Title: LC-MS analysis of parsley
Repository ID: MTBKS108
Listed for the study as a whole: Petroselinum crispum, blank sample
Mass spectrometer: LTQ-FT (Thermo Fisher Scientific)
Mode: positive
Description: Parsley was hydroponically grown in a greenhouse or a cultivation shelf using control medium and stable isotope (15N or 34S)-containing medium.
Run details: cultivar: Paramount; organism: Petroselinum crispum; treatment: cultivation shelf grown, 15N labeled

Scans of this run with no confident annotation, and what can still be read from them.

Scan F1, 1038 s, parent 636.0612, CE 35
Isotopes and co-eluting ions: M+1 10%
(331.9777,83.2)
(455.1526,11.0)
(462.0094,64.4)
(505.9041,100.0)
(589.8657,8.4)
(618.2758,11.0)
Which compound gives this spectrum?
Reads as inorganic or metal-containing ion.

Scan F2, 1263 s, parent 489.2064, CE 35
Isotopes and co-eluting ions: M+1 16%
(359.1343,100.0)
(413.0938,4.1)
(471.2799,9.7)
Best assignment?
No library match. Ranked ion formulas (unconfirmed): C21H33N2O11+ 0.09.

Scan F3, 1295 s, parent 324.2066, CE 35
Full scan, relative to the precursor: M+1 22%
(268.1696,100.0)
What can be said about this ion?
Tentative composition C20H26N3O+.
Assigned peaks: 268.1696: C18H22NO+
